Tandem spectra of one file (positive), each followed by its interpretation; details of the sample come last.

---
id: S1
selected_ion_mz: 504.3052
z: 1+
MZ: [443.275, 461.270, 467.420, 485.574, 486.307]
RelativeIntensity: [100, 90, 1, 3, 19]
Ion formula probably C23H48NNaO7P+. A better scan would help confirm this. Some main peaks are unassigned, so the spectrum may be mixed. It comes off at 9.4 min.

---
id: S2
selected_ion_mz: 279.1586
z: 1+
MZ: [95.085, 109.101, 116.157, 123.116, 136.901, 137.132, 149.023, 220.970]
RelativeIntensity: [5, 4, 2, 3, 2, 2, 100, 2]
Tentatively Dibutyl phthalate, CCCCOC(=O)c1ccccc1C(=O)OCCCC or a related isomer (C16H22O4, [M+H]+). Class: Benzene and substituted derivatives. It comes off at 9.6 min.
Possible structures for C16H22O4 [M+H]+ (probability): Dibutyl phthalate, CCCCOC(=O)c1ccccc1C(=O)OCCCC 52%; Diisobutyl phthalate, CC(C)COC(=O)c1ccccc1C(=O)OCC(C)C 7%; MEHP, CCCCC(CC)COC(=O)c1ccccc1C(=O)O 5%; not listed 36%

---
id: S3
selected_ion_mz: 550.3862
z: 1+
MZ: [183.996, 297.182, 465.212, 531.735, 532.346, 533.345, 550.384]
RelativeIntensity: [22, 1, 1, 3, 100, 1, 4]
The ion is C28H57NO7P+. A better scan would help confirm this. Some main peaks are unassigned, so the spectrum may be mixed. It comes off at 9.5 min.

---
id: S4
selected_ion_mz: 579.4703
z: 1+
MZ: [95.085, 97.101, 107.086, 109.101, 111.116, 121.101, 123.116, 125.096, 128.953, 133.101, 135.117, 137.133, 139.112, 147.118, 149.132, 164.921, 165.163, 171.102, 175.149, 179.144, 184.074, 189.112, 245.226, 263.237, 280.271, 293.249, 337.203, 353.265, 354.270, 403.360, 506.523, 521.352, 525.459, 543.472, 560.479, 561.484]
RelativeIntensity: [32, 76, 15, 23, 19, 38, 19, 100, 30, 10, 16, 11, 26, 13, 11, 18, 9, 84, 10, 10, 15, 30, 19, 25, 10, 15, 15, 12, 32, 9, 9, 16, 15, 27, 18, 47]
Low-mass fragments fit 171.102 C9H15O3+, 125.096 C8H13O+, 121.101 C9H13+, 97.101 C7H13+, 95.085 C7H11+. Tentative formulas, best first: C34H63N2O5+ (68% of fragment height). It comes off at 9.7 min.

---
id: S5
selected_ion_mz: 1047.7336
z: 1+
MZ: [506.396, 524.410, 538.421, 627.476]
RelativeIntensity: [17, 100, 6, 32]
The ion is C52H109N2O14P2+. A better scan would help confirm this. Some main peaks are unassigned, so the spectrum may be mixed. It comes off at 9.3 min.

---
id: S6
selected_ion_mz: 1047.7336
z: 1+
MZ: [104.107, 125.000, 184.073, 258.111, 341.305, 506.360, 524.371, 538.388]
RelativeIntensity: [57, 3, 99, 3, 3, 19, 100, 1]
The ion is C52H109N2O14P2+. It comes off at 9.3 min.

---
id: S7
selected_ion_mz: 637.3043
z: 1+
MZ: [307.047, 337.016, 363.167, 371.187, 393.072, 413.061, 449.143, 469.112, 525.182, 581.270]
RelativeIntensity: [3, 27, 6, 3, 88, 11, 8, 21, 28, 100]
Ion formula probably C33H51O8P2+. A better scan would help confirm this. It comes off at 9.7 min.

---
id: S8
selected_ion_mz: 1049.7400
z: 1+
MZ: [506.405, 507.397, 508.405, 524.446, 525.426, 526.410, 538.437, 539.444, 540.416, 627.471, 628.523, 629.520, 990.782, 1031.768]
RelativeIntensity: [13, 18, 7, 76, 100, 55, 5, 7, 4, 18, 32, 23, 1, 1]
The ion is C52H109N2O14P2+. What was isolated is the M+2 isotope of that ion. It comes off at 9.2 min.

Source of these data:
Sample origin: Homo sapiens
Instrument: LTQ Velos ETD
Clinical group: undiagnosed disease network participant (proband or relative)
Method: LC-MS/MS lipidomics positive mode
Material: blood plasma
Dataset: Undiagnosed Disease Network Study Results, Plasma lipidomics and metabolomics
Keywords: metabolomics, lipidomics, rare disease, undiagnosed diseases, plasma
